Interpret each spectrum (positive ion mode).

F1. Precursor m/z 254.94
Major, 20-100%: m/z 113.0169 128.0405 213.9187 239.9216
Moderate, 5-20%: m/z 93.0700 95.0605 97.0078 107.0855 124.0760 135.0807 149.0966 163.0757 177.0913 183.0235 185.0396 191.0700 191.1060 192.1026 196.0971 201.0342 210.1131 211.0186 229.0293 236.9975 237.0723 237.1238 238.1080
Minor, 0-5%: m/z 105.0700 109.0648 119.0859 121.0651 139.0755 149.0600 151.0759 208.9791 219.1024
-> No confident formula. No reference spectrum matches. Observed at 199 s.

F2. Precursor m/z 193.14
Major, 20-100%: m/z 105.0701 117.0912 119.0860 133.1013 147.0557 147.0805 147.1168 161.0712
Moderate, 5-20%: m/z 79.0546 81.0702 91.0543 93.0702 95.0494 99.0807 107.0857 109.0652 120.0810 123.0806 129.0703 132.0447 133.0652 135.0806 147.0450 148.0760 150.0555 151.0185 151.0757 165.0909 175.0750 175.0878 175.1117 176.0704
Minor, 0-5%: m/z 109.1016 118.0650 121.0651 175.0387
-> No confident formula. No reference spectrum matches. Observed at 201 s.

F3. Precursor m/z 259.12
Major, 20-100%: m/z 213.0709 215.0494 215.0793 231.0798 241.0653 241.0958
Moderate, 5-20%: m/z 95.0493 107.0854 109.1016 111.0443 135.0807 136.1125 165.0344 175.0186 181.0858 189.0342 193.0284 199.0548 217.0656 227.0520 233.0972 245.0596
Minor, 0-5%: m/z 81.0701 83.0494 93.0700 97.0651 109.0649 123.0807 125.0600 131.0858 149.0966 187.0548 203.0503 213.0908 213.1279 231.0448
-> Low-mass fragments fit 136.1125 C9H14N+, 135.0807 C9H11O+, 111.0443 C6H7O2+, 109.1016 C8H13+, 107.0854 C8H11+. No confident formula. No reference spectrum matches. Observed at 208 s.

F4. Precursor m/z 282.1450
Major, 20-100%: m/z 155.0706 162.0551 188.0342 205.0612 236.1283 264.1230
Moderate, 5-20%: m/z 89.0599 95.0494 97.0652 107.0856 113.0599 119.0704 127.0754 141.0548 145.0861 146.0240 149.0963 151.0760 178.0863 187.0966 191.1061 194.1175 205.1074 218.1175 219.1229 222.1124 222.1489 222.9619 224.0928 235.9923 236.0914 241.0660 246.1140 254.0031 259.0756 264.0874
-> Low-mass fragments fit 155.0706 C8H11O3+, 119.0704 C5H11O3+, 107.0856 C8H11+, 97.0652 C6H9O+, 95.0494 C6H7O+, 89.0599 C4H9O2+. No confident formula. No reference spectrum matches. Observed at 209 s.

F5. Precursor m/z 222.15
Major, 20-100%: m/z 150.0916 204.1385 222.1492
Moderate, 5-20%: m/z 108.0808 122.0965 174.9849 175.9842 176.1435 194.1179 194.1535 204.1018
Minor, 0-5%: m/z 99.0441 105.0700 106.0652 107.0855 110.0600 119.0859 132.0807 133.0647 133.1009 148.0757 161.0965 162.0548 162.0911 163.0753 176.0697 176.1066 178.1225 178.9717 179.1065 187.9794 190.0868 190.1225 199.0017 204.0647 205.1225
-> Low-mass fragments fit 150.0916 C9H12NO+, 132.0807 C9H10N+, 122.0965 C8H12N+, 119.0859 C9H11+, 108.0808 C7H10N+, 107.0855 C8H11+, 106.0652 C7H8N+, 105.0700 C8H9+. No confident formula. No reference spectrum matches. Observed at 212 s.

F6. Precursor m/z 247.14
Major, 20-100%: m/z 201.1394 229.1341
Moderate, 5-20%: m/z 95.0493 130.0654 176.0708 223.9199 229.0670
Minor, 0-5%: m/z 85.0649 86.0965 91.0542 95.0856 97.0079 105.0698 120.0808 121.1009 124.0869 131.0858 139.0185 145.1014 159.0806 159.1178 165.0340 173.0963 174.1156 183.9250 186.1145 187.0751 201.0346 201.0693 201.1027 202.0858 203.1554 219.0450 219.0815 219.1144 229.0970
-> Low-mass fragments fit 95.0493 C6H7O+. No confident formula. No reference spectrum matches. Observed at 212 s.

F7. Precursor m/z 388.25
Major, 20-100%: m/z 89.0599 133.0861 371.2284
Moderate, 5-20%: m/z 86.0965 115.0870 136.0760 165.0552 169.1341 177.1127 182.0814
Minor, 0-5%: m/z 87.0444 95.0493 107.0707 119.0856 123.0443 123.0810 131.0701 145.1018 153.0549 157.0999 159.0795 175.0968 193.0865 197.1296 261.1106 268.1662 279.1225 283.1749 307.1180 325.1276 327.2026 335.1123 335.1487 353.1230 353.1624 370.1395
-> Low-mass fragments fit 169.1341 C9H17N2O+, 136.0760 C8H10NO+, 115.0870 C5H11N2O+, 89.0599 C4H9O2+, 86.0965 C5H12N+. No confident formula. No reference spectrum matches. Observed at 213 s.

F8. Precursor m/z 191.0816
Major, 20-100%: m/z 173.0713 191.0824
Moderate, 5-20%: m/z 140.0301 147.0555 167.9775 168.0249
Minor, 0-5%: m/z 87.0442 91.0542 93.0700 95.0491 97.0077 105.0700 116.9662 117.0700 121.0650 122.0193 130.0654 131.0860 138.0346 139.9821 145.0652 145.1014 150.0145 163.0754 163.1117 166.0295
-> No confident formula. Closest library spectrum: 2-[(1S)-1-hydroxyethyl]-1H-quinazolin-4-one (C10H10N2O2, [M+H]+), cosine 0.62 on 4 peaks; too weak to name it. Observed at 214 s.

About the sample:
Species named by the depositors: Pseudonitzschia
Acquired on: Q-Exactive
Study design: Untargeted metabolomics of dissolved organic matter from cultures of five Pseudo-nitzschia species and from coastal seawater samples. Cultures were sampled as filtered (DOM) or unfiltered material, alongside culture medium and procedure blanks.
Sample: extract: unfiltered; setting: coastal seawater site; material: coastal seawater dissolved organic matter
Study: Pseudonitzschia Metabolomes
Tags: Pseudonitzschia, DOM, Non-targted metabolomics
MassIVE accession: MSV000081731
